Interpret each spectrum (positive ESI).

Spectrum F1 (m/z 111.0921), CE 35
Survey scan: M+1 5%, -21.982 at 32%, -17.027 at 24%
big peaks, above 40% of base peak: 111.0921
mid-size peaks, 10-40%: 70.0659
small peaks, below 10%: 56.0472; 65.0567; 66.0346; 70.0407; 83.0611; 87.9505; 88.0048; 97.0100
Composition C6H11N2+; not identified further. This scan alone may not settle the call. Retention 0.7 min.
Peak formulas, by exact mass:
  111.0921 precursor
  83.0611 C4H7N2+
  70.0659 C4H8N+
  66.0346 C4H4N+

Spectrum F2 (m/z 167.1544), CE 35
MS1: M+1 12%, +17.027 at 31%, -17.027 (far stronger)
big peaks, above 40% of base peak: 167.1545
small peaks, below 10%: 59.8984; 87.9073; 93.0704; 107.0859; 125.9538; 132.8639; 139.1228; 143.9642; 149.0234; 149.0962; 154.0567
Composition C10H19N2+; not identified further. This scan alone may not settle the call. Retention 0.8 min.

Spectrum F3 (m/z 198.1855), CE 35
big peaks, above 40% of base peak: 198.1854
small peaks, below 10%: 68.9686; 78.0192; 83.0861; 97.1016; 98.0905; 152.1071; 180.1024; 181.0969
Best ion formula, uncertain: C12H24NO+. The spectrum may be mixed. Retention 0.8 min.

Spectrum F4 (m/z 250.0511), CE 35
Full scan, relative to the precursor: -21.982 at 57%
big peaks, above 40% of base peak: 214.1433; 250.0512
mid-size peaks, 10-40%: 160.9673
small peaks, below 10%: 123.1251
Composition C7H17KNO4S+; not identified further. This ion alone may not settle the call. Retention 0.8 min.

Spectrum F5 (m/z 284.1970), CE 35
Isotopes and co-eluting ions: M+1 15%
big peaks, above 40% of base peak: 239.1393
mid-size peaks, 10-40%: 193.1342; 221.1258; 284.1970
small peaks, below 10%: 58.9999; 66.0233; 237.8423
Best ion formula, uncertain: C14H26N3O3+. Retention 0.9 min.
Peak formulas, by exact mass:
  284.1970 precursor
  239.1393 C12H19N2O3+
  193.1342 C11H17N2O+

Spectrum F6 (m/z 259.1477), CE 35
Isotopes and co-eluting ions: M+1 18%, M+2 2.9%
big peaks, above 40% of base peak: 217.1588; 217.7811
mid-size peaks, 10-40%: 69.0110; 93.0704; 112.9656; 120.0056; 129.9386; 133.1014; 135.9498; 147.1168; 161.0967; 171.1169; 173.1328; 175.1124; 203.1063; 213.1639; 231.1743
Small ions: 133.1014 C10H13+, 93.0704 C7H9+. Retention 0.9 min.

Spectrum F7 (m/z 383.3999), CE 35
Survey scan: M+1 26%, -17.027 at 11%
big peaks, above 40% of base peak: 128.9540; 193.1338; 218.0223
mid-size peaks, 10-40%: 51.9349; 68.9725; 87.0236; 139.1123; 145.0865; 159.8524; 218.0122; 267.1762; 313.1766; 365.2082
Small ions: 145.0865 C7H13O3+, 139.1123 C9H15O+. Retention 0.9 min.

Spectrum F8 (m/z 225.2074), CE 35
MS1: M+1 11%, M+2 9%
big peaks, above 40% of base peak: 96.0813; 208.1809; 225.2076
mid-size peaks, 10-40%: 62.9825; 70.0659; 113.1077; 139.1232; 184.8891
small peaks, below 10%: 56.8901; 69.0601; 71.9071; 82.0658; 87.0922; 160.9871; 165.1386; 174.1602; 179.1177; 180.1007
Ion C12H25N4+, likely [M+H]+ of C12H24N4; structure open. Retention 0.9 min.
Peak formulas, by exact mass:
  225.2076 precursor
  208.1809 C12H22N3+
  165.1386 C10H17N2+
  139.1232 C8H15N2+
  113.1077 C6H13N2+
  96.0813 C6H10N+
  87.0922 C4H11N2+
  82.0658 C5H8N+
  70.0659 C4H8N+
Structure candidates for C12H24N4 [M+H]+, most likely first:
  CC1CC2NC(C)NC3NC(C)CC(N1)C23, p=0.14
  5,12-dimethyl-1,4,8,11-tetrazacyclotetradeca-4,11-diene, CC1=NCCNCCC(C)=NCCNCC1, p=0.10
  CC1CC2NC(C)CC3NC(C)CC(N1)N32, p=0.04
  other, p=0.72

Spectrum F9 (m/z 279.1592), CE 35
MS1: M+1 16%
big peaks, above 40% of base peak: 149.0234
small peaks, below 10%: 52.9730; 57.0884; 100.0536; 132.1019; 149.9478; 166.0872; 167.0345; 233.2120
Ion C16H23O4+, likely [M+H]+ of C16H22O4; structure open. Retention 1.0 min.
Peak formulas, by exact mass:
  167.0345 C8H7O4+
  149.0234 C8H5O3+
Structure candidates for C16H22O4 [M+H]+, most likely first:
  Diisobutyl phthalate, CC(C)COC(=O)c1ccccc1C(=O)OCC(C)C, p=0.30
  Dibutyl phthalate, CCCCOC(=O)c1ccccc1C(=O)OCCCC, p=0.08
  Octyl hydrogen phthalate, CCCCCCCCOC(=O)c1ccccc1C(=O)O, p=0.04
  2-Methyl butyl propyl phthalate, CCCOC(=O)c1ccccc1C(=O)OCC(C)CC, p=0.04
  other, p=0.54

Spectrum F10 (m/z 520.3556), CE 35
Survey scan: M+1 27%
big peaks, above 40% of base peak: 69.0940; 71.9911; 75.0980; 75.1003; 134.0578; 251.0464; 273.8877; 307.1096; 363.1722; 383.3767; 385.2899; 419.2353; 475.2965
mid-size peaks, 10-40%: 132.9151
Best ion formula, uncertain: C30H51NO4P+. This scan alone may not settle the call. Retention 1.0 min.

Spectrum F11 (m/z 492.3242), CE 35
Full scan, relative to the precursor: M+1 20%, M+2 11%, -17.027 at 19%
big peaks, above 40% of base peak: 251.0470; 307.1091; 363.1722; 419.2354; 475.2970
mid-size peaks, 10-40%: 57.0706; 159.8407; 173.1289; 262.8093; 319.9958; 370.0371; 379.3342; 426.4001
Tentatively bis(2,4-ditert-butylphenyl) hydrogen phosphate, CC(C)(C)c1ccc(OP(=O)(O)Oc2ccc(C(C)(C)C)cc2C(C)(C)C)c(C(C)(C)C)c1 or a related isomer (C28H43O4P, [M+NH4]+). Likely class: Organic phosphoric acids and derivatives. Retention 1.0 min.
Peak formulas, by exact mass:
  419.2354 C24H36O4P+
  363.1722 C20H28O4P+
  251.0470 C12H12O4P+
  57.0706 C4H9+
Structure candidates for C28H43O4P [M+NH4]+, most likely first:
  bis(2,4-ditert-butylphenyl) hydrogen phosphate, CC(C)(C)c1ccc(OP(=O)(O)Oc2ccc(C(C)(C)C)cc2C(C)(C)C)c(C(C)(C)C)c1, p=0.37
  bis(2,6-ditert-butylphenyl) hydrogen phosphate, CC(C)(C)c1cccc(C(C)(C)C)c1OP(=O)(O)Oc1c(C(C)(C)C)cccc1C(C)(C)C, p=0.04
  bis(3,5-ditert-butylphenyl) hydrogen phosphate, CC(C)(C)c1cc(OP(=O)(O)Oc2cc(C(C)(C)C)cc(C(C)(C)C)c2)cc(C(C)(C)C)c1, p=0.03
  other, p=0.56

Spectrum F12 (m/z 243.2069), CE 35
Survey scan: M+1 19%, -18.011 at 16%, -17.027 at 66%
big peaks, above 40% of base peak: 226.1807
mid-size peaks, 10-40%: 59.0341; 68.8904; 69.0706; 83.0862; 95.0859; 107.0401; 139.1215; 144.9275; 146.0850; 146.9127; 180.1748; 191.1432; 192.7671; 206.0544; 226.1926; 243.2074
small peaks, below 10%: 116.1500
Best ion formula, uncertain: C13H27N2O2+. Retention 1.0 min.
Peak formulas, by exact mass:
  243.2074 precursor
  226.1807 C13H24NO2+
  180.1748 C12H22N+
  95.0859 C7H11+
  83.0862 C6H11+
  69.0706 C5H9+

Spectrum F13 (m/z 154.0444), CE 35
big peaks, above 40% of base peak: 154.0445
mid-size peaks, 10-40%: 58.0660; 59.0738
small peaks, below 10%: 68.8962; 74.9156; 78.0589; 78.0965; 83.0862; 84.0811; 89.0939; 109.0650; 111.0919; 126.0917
Small ions: 109.0650 C7H9O+. Retention 1.1 min.

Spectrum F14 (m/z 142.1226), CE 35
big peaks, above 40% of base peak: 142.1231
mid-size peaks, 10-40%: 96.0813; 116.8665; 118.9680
Ion C8H16NO+, likely [M+H]+ of C8H15NO; structure open. The spectrum may be mixed. Retention 1.1 min.

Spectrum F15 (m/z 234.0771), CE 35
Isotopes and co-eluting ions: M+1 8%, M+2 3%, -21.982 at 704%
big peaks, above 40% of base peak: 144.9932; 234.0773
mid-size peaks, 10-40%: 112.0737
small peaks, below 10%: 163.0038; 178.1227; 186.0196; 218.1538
Tentatively C[N+](C)(CCO)CCCS(=O)(=O)[O-] (C7H17NO4S, [M+Na]+). Likely class: Organic sulfonic acids and derivatives. Retention 1.1 min.
Peak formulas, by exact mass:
  234.0773 precursor
  144.9932 C3H6NaO3S+
  112.0737 C4H11NNaO+
Structure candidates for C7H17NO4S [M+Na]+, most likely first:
  C[N+](C)(CCO)CCCS(=O)(=O)[O-], p=0.54
  other, p=0.46

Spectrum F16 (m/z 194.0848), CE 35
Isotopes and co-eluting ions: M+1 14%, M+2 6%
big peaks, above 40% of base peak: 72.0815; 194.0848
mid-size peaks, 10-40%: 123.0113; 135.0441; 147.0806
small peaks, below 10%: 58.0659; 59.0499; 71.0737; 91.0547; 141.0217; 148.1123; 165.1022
Best ion formula, uncertain: C7H16NO3S+. Retention 1.1 min.
Peak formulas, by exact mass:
  194.0848 precursor
  123.0113 C3H7O3S+
  72.0815 C4H10N+
  58.0659 C3H8N+

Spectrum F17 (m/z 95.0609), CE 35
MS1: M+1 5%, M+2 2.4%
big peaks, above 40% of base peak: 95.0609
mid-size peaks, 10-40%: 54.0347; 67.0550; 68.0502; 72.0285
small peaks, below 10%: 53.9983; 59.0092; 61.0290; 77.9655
Mass differences fit HCN to 68.0502. Small ions: 68.0502 C4H6N+, 67.0550 C5H7+. Retention 1.1 min.

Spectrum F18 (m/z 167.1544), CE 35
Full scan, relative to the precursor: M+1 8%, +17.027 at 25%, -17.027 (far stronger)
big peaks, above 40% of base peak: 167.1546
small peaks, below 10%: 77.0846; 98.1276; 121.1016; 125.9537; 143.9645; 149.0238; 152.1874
Best ion formula, uncertain: C10H19N2+. This scan alone may not settle the call. Retention 1.2 min.

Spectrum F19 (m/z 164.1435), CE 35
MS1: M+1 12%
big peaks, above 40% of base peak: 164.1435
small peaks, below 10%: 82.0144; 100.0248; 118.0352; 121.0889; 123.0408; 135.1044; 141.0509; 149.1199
Best ion formula, uncertain: C11H18N+. Retention 1.2 min.

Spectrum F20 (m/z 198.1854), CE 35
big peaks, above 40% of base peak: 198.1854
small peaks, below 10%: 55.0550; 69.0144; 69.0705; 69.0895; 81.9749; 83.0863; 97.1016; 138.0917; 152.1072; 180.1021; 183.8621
Composition C12H24NO+; not identified further. The spectrum may be mixed. Retention 1.2 min.

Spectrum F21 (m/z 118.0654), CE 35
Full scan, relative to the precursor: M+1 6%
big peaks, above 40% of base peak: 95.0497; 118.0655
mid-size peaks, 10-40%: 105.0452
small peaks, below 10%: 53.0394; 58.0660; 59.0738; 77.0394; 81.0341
Best ion formula, uncertain: C8H8N+. Retention 1.2 min.

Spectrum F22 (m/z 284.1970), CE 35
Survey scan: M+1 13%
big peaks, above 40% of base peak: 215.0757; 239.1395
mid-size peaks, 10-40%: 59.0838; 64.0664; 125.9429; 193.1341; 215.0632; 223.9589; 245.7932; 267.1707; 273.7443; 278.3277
Best ion formula, uncertain: C14H26N3O3+. This scan alone may not settle the call. Retention 1.2 min.

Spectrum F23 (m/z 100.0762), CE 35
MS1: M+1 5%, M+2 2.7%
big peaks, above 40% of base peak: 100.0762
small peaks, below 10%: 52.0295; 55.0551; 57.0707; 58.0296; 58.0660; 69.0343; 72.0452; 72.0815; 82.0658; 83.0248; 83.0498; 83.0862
Ion C5H10NO+, likely [M+H]+ of C5H9NO; structure open. Retention 1.3 min.
Peak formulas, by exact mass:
  100.0762 precursor
  83.0498 C5H7O+
  82.0658 C5H8N+
  72.0815 C4H10N+
  72.0452 C3H6NO+
  69.0343 C4H5O+
  58.0660 C3H8N+
  58.0296 C2H4NO+
  57.0707 C4H9+
  55.0551 C4H7+
Structure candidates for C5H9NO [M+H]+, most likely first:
  Butyl isocyanate, CCCCN=C=O, p=0.17
  4-ethylazetidin-2-one, CCC1CC(=O)N1, p=0.07
  other, p=0.76

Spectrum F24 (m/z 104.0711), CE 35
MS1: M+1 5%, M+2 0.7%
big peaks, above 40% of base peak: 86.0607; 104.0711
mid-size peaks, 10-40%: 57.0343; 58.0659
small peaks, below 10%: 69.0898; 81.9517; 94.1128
[M+H]+ of C4H9NO2, probably 3-aminoisobutanoic acid, CC(CN)C(=O)O. Retention 1.3 min.
Peak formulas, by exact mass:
  104.0711 precursor
  86.0607 C4H8NO+
  58.0659 C3H8N+
  57.0343 C3H5O+
Structure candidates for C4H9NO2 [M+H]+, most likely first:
  3-aminoisobutanoic acid, CC(CN)C(=O)O, p=0.80
  other, p=0.20

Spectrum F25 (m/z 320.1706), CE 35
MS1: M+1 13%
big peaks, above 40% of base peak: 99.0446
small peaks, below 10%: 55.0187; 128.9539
[M+NH4]+ of C14H22O7, probably Tetraethylene glycol diacrylate, C=CC(=O)OCCOCCOCCOCCOC(=O)C=C. Retention 1.3 min.
Peak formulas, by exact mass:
  99.0446 C5H7O2+ from *CCOC(=O)C=C
  55.0187 C3H3O+
Structure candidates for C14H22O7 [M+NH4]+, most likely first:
  Tetraethylene glycol diacrylate, C=CC(=O)OCCOCCOCCOCCOC(=O)C=C, p=0.74
  other, p=0.26

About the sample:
Instrument: Q Exactive
Study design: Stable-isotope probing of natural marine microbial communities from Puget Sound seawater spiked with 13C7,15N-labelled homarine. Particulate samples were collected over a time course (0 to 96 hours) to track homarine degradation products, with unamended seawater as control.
Method: HILIC positive mode DDA
Run type: pooled QC
Sample: chromatography: HILIC; SeQuant ZIC- pHILIC (150 x 2.1mm,5um); material: Marine particulate matter
Data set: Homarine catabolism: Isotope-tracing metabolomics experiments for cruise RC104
